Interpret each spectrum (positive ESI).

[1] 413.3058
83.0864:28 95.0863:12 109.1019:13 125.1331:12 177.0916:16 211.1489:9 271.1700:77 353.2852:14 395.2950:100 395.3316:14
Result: Tentative composition C27H41O3+. This scan alone may not settle the call. Confidence 0.78. Retention 487 s.
Assigned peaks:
- 395.2950: C27H39O2+ (loss of H2O)
- 353.2852: C25H37O+ (loss of C2H4O2)
- 271.1700: C18H23O2+
- 211.1489: C16H19+
- 177.0916: C11H13O2+
- 125.1331: C9H17+
- 109.1019: C8H13+
- 95.0863: C7H11+
- 83.0864: C6H11+

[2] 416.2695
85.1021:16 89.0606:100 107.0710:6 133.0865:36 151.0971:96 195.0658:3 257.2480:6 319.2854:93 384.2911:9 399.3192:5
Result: [M+NH4]+ of C18H38O7S; a weak lead is 2-[2-(2-dodecoxyethoxy)ethoxy]ethyl hydrogen sulfate, CCCCCCCCCCCCOCCOCCOCCOS(=O)(=O)O or something close to it. Confidence 0.55. Retention 488 s.
Assigned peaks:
- 319.2854: C18H39O4+ (loss of H3NO3S)
- 257.2480: C16H33O2+
- 151.0971: C6H15O4+
- 133.0865: C6H13O3+
- 107.0710: C4H11O3+
- 89.0606: C4H9O2+
- 85.1021: C6H13+
Candidates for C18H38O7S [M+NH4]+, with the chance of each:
- 2-[2-(2-dodecoxyethoxy)ethoxy]ethyl hydrogen sulfate, CCCCCCCCCCCCOCCOCCOCCOS(=O)(=O)O (55%)
- other (45%)

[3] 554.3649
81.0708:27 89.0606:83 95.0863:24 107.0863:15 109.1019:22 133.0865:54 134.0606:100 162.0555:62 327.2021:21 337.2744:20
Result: Fragments with one fitting formula: 133.0865 C6H13O3+, 109.1019 C8H13+, 107.0863 C8H11+, 95.0863 C7H11+, 89.0606 C4H9O2+, 81.0708 C6H9+. Possible markers: 133.0865 (polyethylene glycol unit), 89.0606 (polyethylene glycol unit). Retention 488 s.

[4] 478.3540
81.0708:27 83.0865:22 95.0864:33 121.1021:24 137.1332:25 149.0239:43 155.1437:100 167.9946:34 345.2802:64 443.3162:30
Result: Tentative composition C28H48NO5+. Confidence 0.84. Retention 489 s.
Assigned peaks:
- 443.3162: C28H43O4+ (loss of H2O + NH3)
- 345.2802: C23H37O2+
- 155.1437: C10H19O+
- 149.0239: C8H5O3+
- 137.1332: C10H17+
- 121.1021: C9H13+
- 95.0864: C7H11+
- 83.0865: C6H11+
- 81.0708: C6H9+

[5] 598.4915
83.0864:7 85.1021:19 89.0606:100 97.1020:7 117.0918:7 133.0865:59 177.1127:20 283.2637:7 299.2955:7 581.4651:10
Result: [M+NH4]+ of C31H64O9; a weak lead is CCCCCCCCCCCCCCCOCCOCCOCCOCCOCCOCCOCCOCCO or something close to it. Class: Organooxygen compounds. Confidence 0.67. Retention 490 s.
Assigned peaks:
- 581.4651: C31H65O9+ (loss of NH3)
- 299.2955: C19H39O2+
- 283.2637: C18H35O2+
- 117.0918: C6H13O2+
- 97.1020: C7H13+
- 85.1021: C6H13+
- 83.0864: C6H11+
Candidates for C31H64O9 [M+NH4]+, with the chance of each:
- CCCCCCCCCCCCCCCOCCOCCOCCOCCOCCOCCOCCOCCO (67%)
- other (33%)

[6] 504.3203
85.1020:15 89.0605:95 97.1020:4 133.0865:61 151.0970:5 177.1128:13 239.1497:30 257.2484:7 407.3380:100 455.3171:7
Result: [M+NH4]+ of C22H46O9S; a weak lead is C12-alkyl-5-ethoxy-sulfate, CCCCCCCCCCCCOCCOCCOCCOCCOCCOS(=O)(=O)O or something close to it. Confidence 0.58. Retention 492 s.
Assigned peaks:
- 407.3380: C22H47O6+ (loss of H3NO3S)
- 257.2484: C16H33O2+
- 239.1497: C10H23O6+
- 177.1128: C8H17O4+
- 151.0970: C6H15O4+
- 133.0865: C6H13O3+
- 97.1020: C7H13+
- 89.0605: C4H9O2+
- 85.1020: C6H13+
Candidates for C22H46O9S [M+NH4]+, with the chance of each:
- C12-alkyl-5-ethoxy-sulfate, CCCCCCCCCCCCOCCOCCOCCOCCOCCOS(=O)(=O)O (58%)
- other (42%)

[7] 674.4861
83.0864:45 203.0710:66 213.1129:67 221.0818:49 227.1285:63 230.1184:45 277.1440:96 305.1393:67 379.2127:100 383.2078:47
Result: Ion formula C36H68NO10+; adduct and structure open. This scan alone may not settle the call. Confidence 0.94. Retention 492 s.
Assigned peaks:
- 305.1393: C17H21O5+
- 277.1440: C16H21O4+
- 230.1184: C14H16NO2+
- 227.1285: C12H19O4+
- 221.0818: C12H13O4+
- 213.1129: C11H17O4+
- 203.0710: C12H11O3+
- 83.0864: C6H11+

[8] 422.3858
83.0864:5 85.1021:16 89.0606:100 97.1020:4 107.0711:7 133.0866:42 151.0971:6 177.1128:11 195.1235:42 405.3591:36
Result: [M+NH4]+ of C23H48O5; a weak lead is 2-[2-[2-(2-pentadecoxyethoxy)ethoxy]ethoxy]ethanol, CCCCCCCCCCCCCCCOCCOCCOCCOCCO or something close to it. Confidence 0.52. Retention 492 s.
Assigned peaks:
- 405.3591: C23H49O5+ (loss of NH3)
- 195.1235: C8H19O5+
- 151.0971: C6H15O4+
- 107.0711: C4H11O3+
- 97.1020: C7H13+
- 85.1021: C6H13+
- 83.0864: C6H11+
Candidates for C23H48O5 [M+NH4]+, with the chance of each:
- 2-[2-[2-(2-pentadecoxyethoxy)ethoxy]ethoxy]ethanol, CCCCCCCCCCCCCCCOCCOCCOCCOCCO (52%)
- other (48%)

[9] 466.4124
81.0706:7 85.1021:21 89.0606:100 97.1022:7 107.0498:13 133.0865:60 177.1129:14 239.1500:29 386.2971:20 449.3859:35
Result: [M+NH4]+ of C25H52O6; a weak lead is CCCCCCCCCCCCCCCOCCOCCOCCOCCOCCO or something close to it. Class: Organooxygen compounds. Confidence 0.50. Retention 493 s.
Assigned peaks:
- 449.3859: C25H53O6+ (loss of NH3)
- 239.1500: C10H23O6+
- 107.0498: C7H7O+
- 97.1022: C7H13+
- 85.1021: C6H13+
- 81.0706: C6H9+
Candidates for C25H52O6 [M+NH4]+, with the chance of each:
- CCCCCCCCCCCCCCCOCCOCCOCCOCCOCCO (50%)
- other (50%)

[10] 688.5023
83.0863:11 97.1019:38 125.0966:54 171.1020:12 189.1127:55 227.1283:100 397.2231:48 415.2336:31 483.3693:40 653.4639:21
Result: Tentative composition C37H70NO10+. Retention 495 s.
Assigned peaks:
- 653.4639: C37H65O9+ (loss of H2O + NH3)
- 483.3693: C28H51O6+
- 415.2336: C21H35O8+
- 227.1283: C12H19O4+
- 189.1127: C9H17O4+
- 171.1020: C9H15O3+
- 125.0966: C8H13O+
- 97.1019: C7H13+
- 83.0863: C6H11+

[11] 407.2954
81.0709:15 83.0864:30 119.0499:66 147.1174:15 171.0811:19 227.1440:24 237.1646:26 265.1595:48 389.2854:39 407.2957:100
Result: Tentative composition C28H39O2+. Confidence 0.63. Retention 495 s.
Assigned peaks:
- 407.2957: C28H39O2+ precursor
- 389.2854: C28H37O+ (loss of H2O)
- 265.1595: C19H21O+
- 237.1646: C18H21+
- 227.1440: C16H19O+
- 171.0811: C12H11O+
- 147.1174: C11H15+
- 119.0499: C8H7O+
- 83.0864: C6H11+
- 81.0709: C6H9+

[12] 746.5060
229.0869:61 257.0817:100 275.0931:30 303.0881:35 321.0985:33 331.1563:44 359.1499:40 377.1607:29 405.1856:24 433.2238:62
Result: Unassigned. Retention 495 s.

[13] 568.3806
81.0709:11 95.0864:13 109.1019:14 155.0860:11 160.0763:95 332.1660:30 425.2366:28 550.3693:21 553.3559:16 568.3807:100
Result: Losses from the precursor: H2O to 550.3693. Tentative formulas, best first: C38H50NO3+ (score 0.86, explains 93%). Assuming C38H50NO3+: assigned ions: 550.3693 C38H48NO2+, 332.1660 C22H22NO2+, 160.0763 C10H10NO+, 155.0860 C12H11+, 109.1019 C8H13+, 95.0864 C7H11+, 81.0709 C6H9+. Retention 496 s.

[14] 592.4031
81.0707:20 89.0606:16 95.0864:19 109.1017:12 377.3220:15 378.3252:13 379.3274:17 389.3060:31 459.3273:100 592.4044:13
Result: Tentative formulas, best first: C37H54NO5+ (score 0.85, explains 90%). Assuming C37H54NO5+: fragments: 459.3273 C32H43O2+, 389.3060 C25H41O3+, 377.3220 C28H41+, 109.1017 C8H13+, 95.0864 C7H11+, 81.0707 C6H9+. Retention 496 s.

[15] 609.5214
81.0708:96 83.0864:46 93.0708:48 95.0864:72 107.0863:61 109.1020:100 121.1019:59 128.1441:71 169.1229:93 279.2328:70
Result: Fragments with one fitting formula: 128.1441 C8H18N+, 121.1019 C9H13+, 109.1020 C8H13+, 107.0863 C8H11+, 95.0864 C7H11+, 93.0708 C7H9+, 83.0864 C6H11+, 81.0708 C6H9+. Tentative formulas, best first: C36H69N2O5+ (score 0.40, explains 100%). Retention 497 s.

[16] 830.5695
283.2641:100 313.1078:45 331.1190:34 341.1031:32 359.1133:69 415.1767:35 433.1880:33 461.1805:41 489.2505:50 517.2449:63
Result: Unknown. Retention 497 s.

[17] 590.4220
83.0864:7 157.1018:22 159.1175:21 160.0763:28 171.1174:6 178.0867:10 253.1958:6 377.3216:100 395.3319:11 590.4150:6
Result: Tentative composition C38H56NO4+. Confidence 0.72. Retention 498 s.
Assigned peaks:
- 395.3319: C28H43O+
- 377.3216: C28H41+
- 253.1958: C19H25+
- 178.0867: C10H12NO2+
- 171.1174: C13H15+
- 160.0763: C10H10NO+
- 159.1175: C12H15+
- 157.1018: C12H13+
- 83.0864: C6H11+

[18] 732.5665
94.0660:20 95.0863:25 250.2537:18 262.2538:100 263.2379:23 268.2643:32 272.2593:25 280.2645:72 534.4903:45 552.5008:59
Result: Fragments with one fitting formula: 95.0863 C7H11+, 94.0660 C6H8N+. Tentative formulas, best first: C40H78NO10+ (score 0.43, explains 100%). Retention 499 s.

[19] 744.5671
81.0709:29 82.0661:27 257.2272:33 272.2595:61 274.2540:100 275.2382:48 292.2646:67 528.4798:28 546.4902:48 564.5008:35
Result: Fragments with one fitting formula: 82.0661 C5H8N+, 81.0709 C6H9+. Tentative formulas, best first: C41H78NO10+ (score 0.29, explains 100%). Retention 501 s.

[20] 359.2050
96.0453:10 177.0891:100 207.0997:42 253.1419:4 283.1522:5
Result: Ion formula C14H27N6O5+; adduct and structure open. Confidence 0.97. Retention 501 s.
Assigned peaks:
- 283.1522: C11H19N6O3+ (loss of C3H8O2)
- 177.0891: C7H9N6+
- 96.0453: C5H6NO+
Candidates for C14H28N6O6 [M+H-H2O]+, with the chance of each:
- COCN(CO)c1nc(N(COC)COC)nc(N(COC)COC)n1 (30%)
- other (70%)

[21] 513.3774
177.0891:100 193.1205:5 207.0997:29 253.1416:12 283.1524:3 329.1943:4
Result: Tentative formulas, best first: C27H54NaO7+ (score 0.44, explains 90%). Retention 501 s.

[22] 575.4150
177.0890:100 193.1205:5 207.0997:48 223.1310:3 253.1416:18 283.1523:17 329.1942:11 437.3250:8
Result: No confident match or formula. Retention 501 s.

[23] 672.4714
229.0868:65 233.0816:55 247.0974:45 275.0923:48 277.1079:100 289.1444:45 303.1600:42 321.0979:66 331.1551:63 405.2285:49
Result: Unassigned. Retention 502 s.

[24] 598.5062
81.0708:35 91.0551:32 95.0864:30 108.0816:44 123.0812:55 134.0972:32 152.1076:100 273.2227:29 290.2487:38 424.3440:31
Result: Tentative composition C35H68NO6+. Confidence 0.58. Retention 502 s.
Assigned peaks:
- 424.3440: C25H46NO4+
- 290.2487: C19H32NO+
- 273.2227: C19H29O+
- 152.1076: C9H14NO+
- 123.0812: C8H11O+
- 95.0864: C7H11+
- 91.0551: C7H7+
- 81.0708: C6H9+

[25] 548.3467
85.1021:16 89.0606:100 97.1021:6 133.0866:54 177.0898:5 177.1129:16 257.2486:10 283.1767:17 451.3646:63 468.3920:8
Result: [M+NH4]+ of C24H50O10S; a weak lead is CCCCCCCCCCCCOCCOCCOCCOCCOCCOCCOS(=O)(=O)O or something close to it. Class: Organic sulfuric acids and derivatives. Confidence 0.69. Retention 502 s.
Assigned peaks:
- 451.3646: C24H51O7+ (loss of H3NO3S)
- 283.1767: C12H27O7+
- 257.2486: C16H33O2+
- 177.1129: C8H17O4+
- 133.0866: C6H13O3+
- 97.1021: C7H13+
- 89.0606: C4H9O2+
- 85.1021: C6H13+
Candidates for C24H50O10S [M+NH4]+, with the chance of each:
- CCCCCCCCCCCCOCCOCCOCCOCCOCCOCCOS(=O)(=O)O (69%)
- other (31%)

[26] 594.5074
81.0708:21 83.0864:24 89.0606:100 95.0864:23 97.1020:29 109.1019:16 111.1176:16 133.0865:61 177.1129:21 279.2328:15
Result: Fragments with one fitting formula: 133.0865 C6H13O3+, 111.1176 C8H15+, 109.1019 C8H13+, 97.1020 C7H13+, 95.0864 C7H11+, 89.0606 C4H9O2+, 83.0864 C6H11+, 81.0708 C6H9+. Possible markers: 133.0865 (polyethylene glycol unit), 89.0606 (polyethylene glycol unit). Retention 503 s.

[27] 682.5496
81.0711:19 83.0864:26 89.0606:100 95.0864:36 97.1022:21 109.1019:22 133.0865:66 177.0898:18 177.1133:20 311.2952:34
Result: [M+NH4]+ of C36H72O10; a weak lead is CCCCCCCCC=CCCCCCCCCOCCOCCOCCOCCOCCOCCOCCOCCOCCO or something close to it. Confidence 0.54. Retention 503 s.
Assigned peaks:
- 311.2952: C20H39O2+
- 109.1019: C8H13+
- 97.1022: C7H13+
- 95.0864: C7H11+
- 83.0864: C6H11+
- 81.0711: C6H9+
Candidates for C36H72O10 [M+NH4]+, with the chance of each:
- CCCCCCCCC=CCCCCCCCCOCCOCCOCCOCCOCCOCCOCCOCCOCCO (54%)
- other (46%)

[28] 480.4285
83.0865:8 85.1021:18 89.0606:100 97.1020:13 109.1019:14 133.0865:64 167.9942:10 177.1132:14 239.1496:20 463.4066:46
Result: [M+NH4]+ of C26H54O6; a weak lead is 2-[2-[2-[2-(2-hexadecoxyethoxy)ethoxy]ethoxy]ethoxy]ethanol, CCCCCCCCCCCCCCCCOCCOCCOCCOCCOCCO or something close to it. Class: Organooxygen compounds. Confidence 0.52. Retention 503 s.
Assigned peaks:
- 239.1496: C10H23O6+
- 109.1019: C8H13+
- 97.1020: C7H13+
- 85.1021: C6H13+
- 83.0865: C6H11+
Candidates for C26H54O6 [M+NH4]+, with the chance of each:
- 2-[2-[2-[2-(2-hexadecoxyethoxy)ethoxy]ethoxy]ethoxy]ethanol, CCCCCCCCCCCCCCCCOCCOCCOCCOCCOCCO (34%)
- other (66%)

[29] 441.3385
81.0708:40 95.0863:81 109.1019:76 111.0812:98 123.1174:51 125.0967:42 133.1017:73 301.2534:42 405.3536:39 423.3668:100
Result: Tentative composition C29H45O3+. Confidence 0.85. Retention 504 s.
Assigned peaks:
- 301.2534: C21H33O+
- 133.1017: C10H13+
- 125.0967: C8H13O+
- 123.1174: C9H15+
- 111.0812: C7H11O+
- 109.1019: C8H13+
- 95.0863: C7H11+
- 81.0708: C6H9+

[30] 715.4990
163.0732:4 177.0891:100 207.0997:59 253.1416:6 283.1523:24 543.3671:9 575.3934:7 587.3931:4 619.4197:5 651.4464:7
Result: No confident match or formula. Retention 504 s.

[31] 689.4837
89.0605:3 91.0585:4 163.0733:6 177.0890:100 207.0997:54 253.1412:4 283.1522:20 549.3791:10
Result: Unknown. Retention 505 s.

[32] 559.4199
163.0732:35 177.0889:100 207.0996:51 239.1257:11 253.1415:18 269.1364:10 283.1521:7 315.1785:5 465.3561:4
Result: Tentative formulas, best first: C29H60NaO8+ (score 0.31, explains 97%). Retention 505 s.

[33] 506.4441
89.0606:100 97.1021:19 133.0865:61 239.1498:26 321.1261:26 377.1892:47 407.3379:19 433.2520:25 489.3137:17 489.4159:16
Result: [M+NH4]+ of C28H56O6; a weak lead is CCCCCCCCC=CCCCCCCCCOCCOCCOCCOCCOCCO or something close to it. Confidence 0.59. Retention 505 s.
Assigned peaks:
- 489.4159: C28H57O6+ (loss of NH3)
- 407.3379: C22H47O6+ (loss of C6H13N)
- 239.1498: C10H23O6+
- 97.1021: C7H13+
Candidates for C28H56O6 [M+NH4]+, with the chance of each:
- CCCCCCCCC=CCCCCCCCCOCCOCCOCCOCCOCCO (59%)
- other (41%)

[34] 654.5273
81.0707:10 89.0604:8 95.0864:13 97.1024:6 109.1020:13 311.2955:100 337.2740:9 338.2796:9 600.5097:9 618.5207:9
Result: Fragments with one fitting formula: 109.1020 C8H13+, 97.1024 C7H13+, 95.0864 C7H11+, 89.0604 C4H9O2+, 81.0707 C6H9+. Retention 506 s.

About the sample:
Listed for the study as a whole: Epicoccum, Bacillus
MS platform: Q Exactive
Preparation in this study: Crude extracts of 1 L cultures grown for 1 week; analysed on a Q Exactive mass spectrometer.
Setting: light
Time: 1 week
Material: crude extract of culture
Project: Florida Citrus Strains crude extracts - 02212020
